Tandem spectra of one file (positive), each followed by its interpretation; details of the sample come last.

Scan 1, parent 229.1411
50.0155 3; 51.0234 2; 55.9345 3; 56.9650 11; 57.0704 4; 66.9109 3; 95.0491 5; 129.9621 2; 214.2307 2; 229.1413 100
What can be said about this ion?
Best ion formula, uncertain: C10H22NaO4+. This ion alone may not settle the call. It comes off at 7.1 min.

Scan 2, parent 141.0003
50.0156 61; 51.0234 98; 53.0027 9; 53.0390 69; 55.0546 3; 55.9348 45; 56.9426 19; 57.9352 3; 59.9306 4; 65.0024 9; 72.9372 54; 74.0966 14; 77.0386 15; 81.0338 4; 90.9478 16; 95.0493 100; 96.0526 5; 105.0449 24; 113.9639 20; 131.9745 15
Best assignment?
Composition C6H5O2S+; not identified further. Some main peaks are unassigned, so the spectrum may be mixed. It comes off at 7.1 min.

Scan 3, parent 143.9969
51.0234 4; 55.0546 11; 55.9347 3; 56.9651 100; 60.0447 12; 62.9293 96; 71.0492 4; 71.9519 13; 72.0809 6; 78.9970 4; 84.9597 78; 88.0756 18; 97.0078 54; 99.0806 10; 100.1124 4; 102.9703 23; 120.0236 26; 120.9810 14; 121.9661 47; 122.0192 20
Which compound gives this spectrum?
Likely inorganic or metal-containing ion. This scan alone may not settle the call. Confidence 0.78. It comes off at 7.2 min.

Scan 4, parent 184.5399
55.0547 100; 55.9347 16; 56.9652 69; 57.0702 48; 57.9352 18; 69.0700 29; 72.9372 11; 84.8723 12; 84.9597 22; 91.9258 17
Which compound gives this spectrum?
Formula: undetermined. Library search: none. It comes off at 7.2 min.

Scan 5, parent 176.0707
50.0156 17 "C4H2+•"; 51.0234 23 "C4H3+"; 53.0026 3; 55.9347 5; 56.9652 12; 57.0703 8; 62.0154 3; 63.0232 4 "C5H3+"; 95.0491 3; 97.0076 4; 103.0544 16 "C8H7+ loss of C2H3NO2"; 130.0653 100 "C9H8N+ loss of CH2O2"; 131.0687 11; 176.0712 6 "precursor"
Best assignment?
Tentatively Indole-3-acetic acid, O=C(O)Cc1c[nH]c2ccccc12 (C10H9NO2, [M+H]+). Confidence 0.62. It comes off at 7.2 min.
Ranked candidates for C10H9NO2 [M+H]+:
Indole-3-acetic acid, O=C(O)Cc1c[nH]c2ccccc12 0.62
something else 0.38

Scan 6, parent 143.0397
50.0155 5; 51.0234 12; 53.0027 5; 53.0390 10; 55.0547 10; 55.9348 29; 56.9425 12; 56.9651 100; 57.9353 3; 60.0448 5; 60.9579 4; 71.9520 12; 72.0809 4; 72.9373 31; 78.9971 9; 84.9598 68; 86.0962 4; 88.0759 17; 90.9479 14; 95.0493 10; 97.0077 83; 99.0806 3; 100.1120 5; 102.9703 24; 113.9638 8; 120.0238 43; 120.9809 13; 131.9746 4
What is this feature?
Small ions: 95.0493 C6H7O+. Formula: undetermined. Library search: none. It comes off at 7.2 min.

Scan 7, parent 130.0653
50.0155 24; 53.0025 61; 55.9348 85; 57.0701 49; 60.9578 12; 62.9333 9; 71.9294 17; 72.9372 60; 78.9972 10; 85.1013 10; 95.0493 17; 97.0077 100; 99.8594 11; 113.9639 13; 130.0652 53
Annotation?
Composition C9H8N+; not identified further. Possibly formed in the source. It comes off at 7.2 min.

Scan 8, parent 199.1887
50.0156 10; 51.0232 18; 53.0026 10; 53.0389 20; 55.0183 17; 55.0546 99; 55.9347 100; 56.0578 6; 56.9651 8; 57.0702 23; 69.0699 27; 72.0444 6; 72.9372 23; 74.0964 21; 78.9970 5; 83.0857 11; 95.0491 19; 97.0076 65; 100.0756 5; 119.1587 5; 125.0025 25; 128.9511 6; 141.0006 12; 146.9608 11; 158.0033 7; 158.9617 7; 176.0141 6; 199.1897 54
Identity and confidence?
Small ions: 74.0964 C4H12N+. Formula: undetermined. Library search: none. It comes off at 7.2 min.

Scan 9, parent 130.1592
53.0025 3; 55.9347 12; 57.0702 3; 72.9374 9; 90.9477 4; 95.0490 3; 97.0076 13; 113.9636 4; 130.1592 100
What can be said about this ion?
Best ion formula, uncertain: C8H20N+. This scan alone may not settle the call. It comes off at 7.2 min.

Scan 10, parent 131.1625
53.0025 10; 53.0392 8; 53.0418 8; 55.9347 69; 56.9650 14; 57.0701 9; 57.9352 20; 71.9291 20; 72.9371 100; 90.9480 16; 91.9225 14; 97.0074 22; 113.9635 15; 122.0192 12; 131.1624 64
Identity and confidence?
Best ion formula, uncertain: C8H20N+. What was isolated is the M+1 isotope of that ion. It comes off at 7.2 min.

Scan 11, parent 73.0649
54.0443 8; 55.0546 100 "C4H7+ loss of H2O"; 59.8652 8; 61.1575 8
What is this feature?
Best ion formula, uncertain: C4H9O+. Confidence 0.73. It comes off at 7.2 min.
Ranked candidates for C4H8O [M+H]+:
2-methylpropanal, CC(C)C=O 0.14
Butanone, CCC(C)=O 0.07
Butanal, CCCC=O 0.03
something else 0.76

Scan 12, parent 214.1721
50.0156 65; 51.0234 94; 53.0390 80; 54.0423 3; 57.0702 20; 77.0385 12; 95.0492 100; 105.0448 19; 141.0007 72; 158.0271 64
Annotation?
Formula: undetermined. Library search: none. It comes off at 7.2 min.

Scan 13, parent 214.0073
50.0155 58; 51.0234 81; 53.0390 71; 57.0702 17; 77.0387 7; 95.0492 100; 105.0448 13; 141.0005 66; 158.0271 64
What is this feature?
Formula: undetermined. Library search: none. It comes off at 7.2 min.

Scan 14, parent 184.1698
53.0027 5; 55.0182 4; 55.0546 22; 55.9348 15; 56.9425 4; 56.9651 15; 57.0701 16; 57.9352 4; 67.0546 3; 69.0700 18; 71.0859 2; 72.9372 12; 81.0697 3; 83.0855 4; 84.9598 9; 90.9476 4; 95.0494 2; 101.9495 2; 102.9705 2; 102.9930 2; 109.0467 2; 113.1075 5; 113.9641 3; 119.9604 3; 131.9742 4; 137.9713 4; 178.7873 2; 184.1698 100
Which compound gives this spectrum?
Composition C11H22NO+; not identified further. It comes off at 7.2 min.

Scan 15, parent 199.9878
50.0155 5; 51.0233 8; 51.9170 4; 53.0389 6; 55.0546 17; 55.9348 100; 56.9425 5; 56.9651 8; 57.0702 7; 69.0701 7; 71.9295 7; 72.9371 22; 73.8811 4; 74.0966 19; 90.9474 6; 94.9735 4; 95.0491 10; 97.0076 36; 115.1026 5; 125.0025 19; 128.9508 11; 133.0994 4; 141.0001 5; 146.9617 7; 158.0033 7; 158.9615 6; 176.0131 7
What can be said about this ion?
Likely iron adduct ion: FeC5H8N2O3+. Confidence 0.50. It comes off at 7.2 min.

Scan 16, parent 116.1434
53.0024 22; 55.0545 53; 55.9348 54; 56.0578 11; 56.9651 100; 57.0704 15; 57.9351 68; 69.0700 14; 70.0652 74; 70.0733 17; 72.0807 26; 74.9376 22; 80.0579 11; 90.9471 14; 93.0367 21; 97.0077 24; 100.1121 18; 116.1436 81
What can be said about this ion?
Best ion formula, uncertain: C7H18N+. This scan alone may not settle the call. It comes off at 7.3 min.

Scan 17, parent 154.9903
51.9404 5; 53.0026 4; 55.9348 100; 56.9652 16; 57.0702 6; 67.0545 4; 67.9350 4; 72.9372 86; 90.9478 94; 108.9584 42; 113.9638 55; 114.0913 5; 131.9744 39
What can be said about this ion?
Likely inorganic or metal-containing ion. Confidence 0.80. It comes off at 7.3 min.

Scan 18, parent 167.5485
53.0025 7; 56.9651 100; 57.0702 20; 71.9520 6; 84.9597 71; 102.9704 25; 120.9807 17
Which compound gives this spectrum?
Likely inorganic or metal-containing ion. Confidence 0.80. It comes off at 7.3 min.

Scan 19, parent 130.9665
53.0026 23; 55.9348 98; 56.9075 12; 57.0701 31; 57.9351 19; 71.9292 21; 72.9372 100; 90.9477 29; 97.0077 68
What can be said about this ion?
Likely inorganic or metal-containing ion. Confidence 0.80. It comes off at 7.3 min.

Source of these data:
Species: Homo sapiens
Acquired on: Q Exactive
Study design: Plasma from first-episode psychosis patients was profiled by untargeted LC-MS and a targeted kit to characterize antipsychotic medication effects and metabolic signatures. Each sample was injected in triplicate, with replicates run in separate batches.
Clinical group: first episode psychosis
Material: plasma
Dataset: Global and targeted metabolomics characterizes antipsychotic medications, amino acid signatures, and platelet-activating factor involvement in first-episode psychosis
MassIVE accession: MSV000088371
